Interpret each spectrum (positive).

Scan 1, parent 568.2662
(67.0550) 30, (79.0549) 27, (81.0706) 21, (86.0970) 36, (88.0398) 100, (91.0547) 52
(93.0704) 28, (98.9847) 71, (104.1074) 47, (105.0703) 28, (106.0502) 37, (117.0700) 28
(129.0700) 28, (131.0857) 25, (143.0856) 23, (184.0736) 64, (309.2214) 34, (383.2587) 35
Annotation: Tentative composition C28H43NO9P+. Estimated probability 0.69. It comes off at 166 s.
Peak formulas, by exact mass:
- 67.0550 C5H7+
- 79.0549 C6H7+
- 81.0706 C6H9+
- 86.0970 C5H12N+
- 88.0398 C3H6NO2+
- 91.0547 C7H7+
- 93.0704 C7H9+
- 98.9847 H4O4P+
- 104.1074 C5H14NO+
- 105.0703 C8H9+
- 106.0502 C3H8NO3+
- 117.0700 C9H9+
- 129.0700 C10H9+
- 131.0857 C10H11+
- 143.0856 C11H11+
- 184.0736 C5H15NO4P+

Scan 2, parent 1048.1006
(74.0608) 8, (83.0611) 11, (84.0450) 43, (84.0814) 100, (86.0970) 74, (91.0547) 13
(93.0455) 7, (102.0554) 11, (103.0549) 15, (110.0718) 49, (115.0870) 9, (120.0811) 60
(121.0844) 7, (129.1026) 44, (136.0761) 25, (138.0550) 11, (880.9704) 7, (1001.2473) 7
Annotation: Small ions: 136.0761 C8H10NO+, 129.1026 C6H13N2O+, 120.0811 C8H10N+, 115.0870 C5H11N2O+, 110.0718 C5H8N3+, 103.0549 C8H7+, 102.0554 C4H8NO2+, 93.0455 C5H5N2+, 91.0547 C7H7+, 86.0970 C5H12N+, 84.0814 C5H10N+, 84.0450 C4H6NO+, 83.0611 C4H7N2+, 74.0608 C3H8NO+. It comes off at 359 s.

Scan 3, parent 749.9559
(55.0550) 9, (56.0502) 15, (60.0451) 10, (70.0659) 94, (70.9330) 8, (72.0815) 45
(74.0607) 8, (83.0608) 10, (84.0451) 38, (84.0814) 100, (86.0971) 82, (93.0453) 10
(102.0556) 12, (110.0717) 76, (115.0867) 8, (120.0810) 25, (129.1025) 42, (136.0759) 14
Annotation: Small ions: 120.0810 C8H10N+, 115.0867 C5H11N2O+, 110.0717 C5H8N3+, 102.0556 C4H8NO2+, 93.0453 C5H5N2+, 86.0971 C5H12N+, 84.0814 C5H10N+, 84.0451 C4H6NO+, 83.0608 C4H7N2+, 74.0607 C3H8NO+, 72.0815 C4H10N+, 70.0659 C4H8N+, 60.0451 C2H6NO+, 56.0502 C3H6N+, 55.0550 C4H7+. It comes off at 364 s.

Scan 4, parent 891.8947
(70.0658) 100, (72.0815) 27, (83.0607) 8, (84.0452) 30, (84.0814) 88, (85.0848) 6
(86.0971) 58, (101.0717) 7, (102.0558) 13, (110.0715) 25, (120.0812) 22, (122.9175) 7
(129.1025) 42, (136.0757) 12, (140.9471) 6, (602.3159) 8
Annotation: Small ions: 120.0812 C8H10N+, 110.0715 C5H8N3+, 102.0558 C4H8NO2+, 101.0717 C4H9N2O+, 86.0971 C5H12N+, 84.0814 C5H10N+, 84.0452 C4H6NO+, 83.0607 C4H7N2+, 72.0815 C4H10N+, 70.0658 C4H8N+. It comes off at 365 s.

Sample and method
Sample origin: Mus musculus
Instrument: Q Exactive Plus
Health: influenza
Extract: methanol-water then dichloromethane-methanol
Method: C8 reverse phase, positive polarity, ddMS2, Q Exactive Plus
Material: lung tissue
Treatment: influenza A virus infection
Latitude and longitude as deposited: 35.19 N, 97.44 W
Title: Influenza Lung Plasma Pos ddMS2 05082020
